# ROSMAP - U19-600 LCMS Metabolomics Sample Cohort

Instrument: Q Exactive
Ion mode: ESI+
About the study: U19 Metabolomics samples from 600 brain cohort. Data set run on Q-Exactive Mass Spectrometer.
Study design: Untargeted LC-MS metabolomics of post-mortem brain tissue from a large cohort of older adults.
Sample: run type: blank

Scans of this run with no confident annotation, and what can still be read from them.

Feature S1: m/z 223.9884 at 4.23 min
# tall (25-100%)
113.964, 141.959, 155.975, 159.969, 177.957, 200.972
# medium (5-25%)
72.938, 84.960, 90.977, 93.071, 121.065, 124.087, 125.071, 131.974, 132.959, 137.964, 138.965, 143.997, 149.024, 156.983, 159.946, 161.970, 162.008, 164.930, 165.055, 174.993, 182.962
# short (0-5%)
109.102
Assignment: Likely inorganic or metal-containing ion. Confidence 0.80.

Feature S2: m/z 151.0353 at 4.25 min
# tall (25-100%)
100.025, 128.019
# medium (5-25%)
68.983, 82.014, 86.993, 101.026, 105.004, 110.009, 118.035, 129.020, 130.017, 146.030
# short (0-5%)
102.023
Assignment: Probably not a sample metabolite as such: magnesium adduct ion, MgC5H7N2O2+. Confidence 0.79.

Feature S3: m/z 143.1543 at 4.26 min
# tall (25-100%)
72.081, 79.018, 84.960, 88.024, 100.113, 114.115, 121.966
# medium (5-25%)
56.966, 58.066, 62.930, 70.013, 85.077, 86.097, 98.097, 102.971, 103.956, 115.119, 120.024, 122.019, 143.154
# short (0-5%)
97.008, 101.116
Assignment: Composition C8H19N2+; not identified further. Some main peaks are unassigned, so the spectrum may be mixed.

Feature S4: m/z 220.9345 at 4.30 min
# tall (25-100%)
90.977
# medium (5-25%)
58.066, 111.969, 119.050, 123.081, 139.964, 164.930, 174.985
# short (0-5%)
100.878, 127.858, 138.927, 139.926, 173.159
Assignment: Likely inorganic or metal-containing ion. Confidence 0.80.

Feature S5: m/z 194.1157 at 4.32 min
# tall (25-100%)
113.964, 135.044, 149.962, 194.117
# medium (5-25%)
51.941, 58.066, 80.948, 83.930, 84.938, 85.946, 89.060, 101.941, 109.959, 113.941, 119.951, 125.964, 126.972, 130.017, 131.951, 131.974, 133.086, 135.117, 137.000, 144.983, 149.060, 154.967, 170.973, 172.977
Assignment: Likely inorganic or metal-containing ion. This scan alone may not settle the call. Confidence 0.78.

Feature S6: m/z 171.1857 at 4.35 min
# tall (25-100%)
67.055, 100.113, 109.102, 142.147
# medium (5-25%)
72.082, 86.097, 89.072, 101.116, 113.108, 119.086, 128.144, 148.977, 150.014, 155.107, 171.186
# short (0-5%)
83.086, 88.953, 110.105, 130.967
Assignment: Ion C10H23N2+, likely [M+H]+ of C10H22N2; structure open. Confidence 0.84.
Peaks:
67.055 C5H7+
72.082 C4H10N+ (C6H13N lost)
83.086 C6H11+ (C4H12N2 lost)
86.097 C5H12N+ (C5H11N lost)
100.113 C6H14N+ (C4H9N lost)
113.108 C6H13N2+ (C4H10 lost)
128.144 C8H18N+ (C2H5N lost)
171.186 C10H23N2+ precursor

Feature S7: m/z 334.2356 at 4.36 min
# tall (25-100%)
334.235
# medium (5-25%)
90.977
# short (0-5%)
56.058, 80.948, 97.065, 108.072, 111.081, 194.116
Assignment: Tentative composition C18H33NNaO3+. This scan alone may not settle the call.

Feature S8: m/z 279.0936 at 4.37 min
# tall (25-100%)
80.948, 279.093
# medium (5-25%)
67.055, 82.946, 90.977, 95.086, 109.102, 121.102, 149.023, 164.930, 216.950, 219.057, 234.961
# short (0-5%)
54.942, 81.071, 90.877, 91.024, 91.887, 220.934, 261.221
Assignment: Tentative composition C18H16OP+. Some main peaks are unassigned, so the spectrum may be mixed.

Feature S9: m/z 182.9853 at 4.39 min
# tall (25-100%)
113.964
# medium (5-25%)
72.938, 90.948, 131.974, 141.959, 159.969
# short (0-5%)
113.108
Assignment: Likely inorganic or metal-containing ion. Confidence 0.80.

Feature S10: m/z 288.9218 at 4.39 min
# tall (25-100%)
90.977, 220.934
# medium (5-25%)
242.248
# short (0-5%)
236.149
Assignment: Likely inorganic or metal-containing ion. Confidence 0.80.

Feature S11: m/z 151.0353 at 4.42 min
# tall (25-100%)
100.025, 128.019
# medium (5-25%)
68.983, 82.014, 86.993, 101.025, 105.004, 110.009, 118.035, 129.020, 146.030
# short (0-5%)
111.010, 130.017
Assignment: Probably not a sample metabolite as such: magnesium adduct ion, MgC5H7N2O2+. Confidence 0.79.

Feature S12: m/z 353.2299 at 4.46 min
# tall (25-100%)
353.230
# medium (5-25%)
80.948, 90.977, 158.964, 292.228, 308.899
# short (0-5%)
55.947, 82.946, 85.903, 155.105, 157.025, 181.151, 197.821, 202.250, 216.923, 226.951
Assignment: Tentative composition C18H34NaO5+. Another ion of the same compound would help confirm this.

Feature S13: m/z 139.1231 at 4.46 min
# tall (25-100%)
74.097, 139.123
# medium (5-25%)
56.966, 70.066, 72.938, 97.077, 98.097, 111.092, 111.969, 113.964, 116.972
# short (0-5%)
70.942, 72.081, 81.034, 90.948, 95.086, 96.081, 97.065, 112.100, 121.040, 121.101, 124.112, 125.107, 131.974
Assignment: Tentative composition C8H15N2+. The call may need more than this one scan. Confidence 0.73.
Peaks:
70.066 C4H8N+ (C4H7N lost)
72.081 C4H10N+ (C4H5N lost)
74.097 C4H12N+ (C4H3N lost)
95.086 C7H11+ (CH4N2 lost)
96.081 C6H10N+ (C2H5N lost)
97.077 C5H9N2+ (C3H6 lost)
98.097 C6H12N+ (C2H3N lost)
111.092 C6H11N2+ (C2H4 lost)
125.107 C7H13N2+ (CH2 lost)
139.123 C8H15N2+ precursor

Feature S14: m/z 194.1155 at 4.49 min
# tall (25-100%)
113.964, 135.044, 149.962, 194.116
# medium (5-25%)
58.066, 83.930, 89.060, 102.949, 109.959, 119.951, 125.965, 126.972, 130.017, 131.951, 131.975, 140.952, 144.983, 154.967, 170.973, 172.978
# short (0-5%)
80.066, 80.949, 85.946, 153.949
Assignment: Likely inorganic or metal-containing ion. This scan alone may not settle the call. Confidence 0.78.

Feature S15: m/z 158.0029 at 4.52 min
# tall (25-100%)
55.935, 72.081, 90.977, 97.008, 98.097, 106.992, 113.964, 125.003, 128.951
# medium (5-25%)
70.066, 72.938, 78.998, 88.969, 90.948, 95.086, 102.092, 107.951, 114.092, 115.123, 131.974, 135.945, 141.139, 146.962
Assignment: No confident formula. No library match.

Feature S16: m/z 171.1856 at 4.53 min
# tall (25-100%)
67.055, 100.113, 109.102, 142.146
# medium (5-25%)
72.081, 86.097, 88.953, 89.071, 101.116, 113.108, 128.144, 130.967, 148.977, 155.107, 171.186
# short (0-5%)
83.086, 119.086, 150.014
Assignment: Ion C10H23N2+, likely [M+H]+ of C10H22N2; structure open. Confidence 0.85.
Peaks:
67.055 C5H7+
72.081 C4H10N+ (C6H13N lost)
83.086 C6H11+ (C4H12N2 lost)
86.097 C5H12N+ (C5H11N lost)
100.113 C6H14N+ (C4H9N lost)
113.108 C6H13N2+ (C4H10 lost)
128.144 C8H18N+ (C2H5N lost)
171.186 C10H23N2+ precursor

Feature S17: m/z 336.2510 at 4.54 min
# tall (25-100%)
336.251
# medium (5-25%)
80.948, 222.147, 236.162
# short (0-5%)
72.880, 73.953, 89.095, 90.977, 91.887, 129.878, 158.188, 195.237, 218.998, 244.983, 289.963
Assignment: Tentative composition C18H35NNaO3+. This scan alone may not settle the call.

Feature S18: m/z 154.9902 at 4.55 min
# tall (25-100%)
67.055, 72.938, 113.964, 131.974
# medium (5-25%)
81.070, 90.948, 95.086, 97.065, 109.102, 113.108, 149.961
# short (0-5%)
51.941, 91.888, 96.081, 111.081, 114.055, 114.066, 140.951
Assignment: Probably not a sample metabolite as such: iron adduct ion, FeC4H7N2O+. Confidence 0.94.

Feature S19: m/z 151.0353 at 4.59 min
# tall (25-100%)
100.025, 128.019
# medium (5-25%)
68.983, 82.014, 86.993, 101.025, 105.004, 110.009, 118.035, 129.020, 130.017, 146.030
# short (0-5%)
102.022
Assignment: Probably not a sample metabolite as such: magnesium adduct ion, MgC5H7N2O2+. Confidence 0.79.
